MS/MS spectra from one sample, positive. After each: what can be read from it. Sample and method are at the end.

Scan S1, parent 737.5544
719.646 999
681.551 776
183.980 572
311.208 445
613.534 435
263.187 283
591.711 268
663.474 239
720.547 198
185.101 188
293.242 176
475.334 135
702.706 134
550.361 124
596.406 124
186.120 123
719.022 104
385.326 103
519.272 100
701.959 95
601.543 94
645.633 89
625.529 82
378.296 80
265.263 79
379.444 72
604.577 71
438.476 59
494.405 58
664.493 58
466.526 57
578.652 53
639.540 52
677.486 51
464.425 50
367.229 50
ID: Best ion formula, uncertain: C42H78N2O6P+. This scan alone may not settle the call. Estimated probability 0.76. Eluted at 3694 s.

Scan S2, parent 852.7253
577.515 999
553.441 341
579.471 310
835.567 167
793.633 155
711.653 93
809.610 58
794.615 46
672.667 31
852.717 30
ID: Best ion formula, uncertain: C51H98NO8+. This scan alone may not settle the call. Estimated probability 0.89. Eluted at 3697 s.

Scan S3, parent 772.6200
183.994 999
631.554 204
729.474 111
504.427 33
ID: Best ion formula, uncertain: C44H87NO7P+. This scan alone may not settle the call. Eluted at 3654 s.

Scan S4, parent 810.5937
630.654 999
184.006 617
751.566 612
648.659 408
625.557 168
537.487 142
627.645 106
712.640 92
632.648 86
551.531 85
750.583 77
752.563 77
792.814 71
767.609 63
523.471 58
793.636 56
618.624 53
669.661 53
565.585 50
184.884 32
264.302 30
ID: Tentatively the lipid PC 38:4 (C46H84NO8P, [M+H]+). This scan alone may not settle the call. Estimated probability 0.57. Eluted at 3657 s.

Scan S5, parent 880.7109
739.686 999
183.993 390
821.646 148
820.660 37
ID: Losses from the precursor: C3H9N to 821.646. Likely the lipid PC O-44:4 (C52H98NO7P, [M+H]+). This scan alone may not settle the call. Estimated probability 0.86. Eluted at 3661 s.

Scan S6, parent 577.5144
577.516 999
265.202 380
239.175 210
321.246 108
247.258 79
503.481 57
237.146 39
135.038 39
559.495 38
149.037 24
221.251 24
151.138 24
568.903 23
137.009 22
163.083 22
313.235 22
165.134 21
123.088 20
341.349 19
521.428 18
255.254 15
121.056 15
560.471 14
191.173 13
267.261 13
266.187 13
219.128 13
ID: Best ion formula, uncertain: C37H69O4+. This scan alone may not settle the call. Eluted at 3677 s.

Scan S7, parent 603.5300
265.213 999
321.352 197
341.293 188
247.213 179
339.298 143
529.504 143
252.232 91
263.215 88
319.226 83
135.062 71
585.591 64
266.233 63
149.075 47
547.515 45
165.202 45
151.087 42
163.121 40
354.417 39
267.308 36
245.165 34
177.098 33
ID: Likely formula C39H72O5 ([M+H-H2O]+, ion C39H71O4+). Likely class: Glycerolipids. This scan alone may not settle the call. Estimated probability 0.86. Eluted at 3718 s.

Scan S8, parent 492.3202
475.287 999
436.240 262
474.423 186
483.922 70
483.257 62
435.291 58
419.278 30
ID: Best ion formula, uncertain: C28H47NO4P+. This ion alone may not settle the call. Eluted at 3703 s.

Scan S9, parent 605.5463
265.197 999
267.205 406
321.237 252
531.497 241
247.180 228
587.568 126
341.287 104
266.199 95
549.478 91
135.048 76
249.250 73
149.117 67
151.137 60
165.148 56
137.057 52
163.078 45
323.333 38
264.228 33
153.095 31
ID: Composition C39H73O4+; not identified further. This scan alone may not settle the call. Eluted at 3685 s.

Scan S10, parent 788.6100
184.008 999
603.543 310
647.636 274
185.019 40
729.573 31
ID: Best ion formula, uncertain: C44H87NO8P+. This scan alone may not settle the call. Eluted at 3670 s.

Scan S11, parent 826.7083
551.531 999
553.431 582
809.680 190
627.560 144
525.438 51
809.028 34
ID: Losses from the precursor: NH3 to 809.680. Best ion formula, uncertain: C49H96NO8+. Likely class: Glycerolipids. This scan alone may not settle the call. Estimated probability 0.89. Eluted at 3713 s.

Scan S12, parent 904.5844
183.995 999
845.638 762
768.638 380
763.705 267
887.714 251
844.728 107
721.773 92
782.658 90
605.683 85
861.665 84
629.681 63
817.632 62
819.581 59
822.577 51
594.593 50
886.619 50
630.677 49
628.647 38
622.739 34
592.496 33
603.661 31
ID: Best ion formula, uncertain: C47H87NO13P+. Eluted at 3673 s.

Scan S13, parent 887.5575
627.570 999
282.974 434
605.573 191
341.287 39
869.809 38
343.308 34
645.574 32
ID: Likely formula C47H83O13P ([M+H]+, ion C47H84O13P+). This scan alone may not settle the call. Estimated probability 0.76. Eluted at 3693 s.

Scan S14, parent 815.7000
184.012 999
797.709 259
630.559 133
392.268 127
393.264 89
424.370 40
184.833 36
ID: Likely the lipid SM 42:1;O2 (C47H95N2O6P, [M+H]+). Estimated probability 0.80. Eluted at 3723 s.

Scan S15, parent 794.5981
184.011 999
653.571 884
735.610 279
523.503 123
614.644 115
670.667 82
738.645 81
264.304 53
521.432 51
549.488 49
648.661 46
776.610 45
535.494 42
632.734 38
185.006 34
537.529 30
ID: Best ion formula, uncertain: C46H85NO7P+. This scan alone may not settle the call. Eluted at 3680 s.

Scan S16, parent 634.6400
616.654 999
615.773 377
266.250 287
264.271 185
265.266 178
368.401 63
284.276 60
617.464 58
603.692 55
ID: Reads as inorganic or metal-containing ion. This scan alone may not settle the call. Estimated probability 0.67. Eluted at 3660 s.

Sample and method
Organism or sample type: Homo sapiens
Mass spectrometer: LTQ Orbitrap Velos
Preparation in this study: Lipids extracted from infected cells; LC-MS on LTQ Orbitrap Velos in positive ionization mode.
Sample metadata: method: lipidomics, positive ionization, LTQ Orbitrap Velos; treatment: mock infection; time: 12 h post-infection; strain: 2B4; material: cells; dose: MOI 5
Project: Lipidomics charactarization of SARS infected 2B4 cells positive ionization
Tags: proteomics
Repository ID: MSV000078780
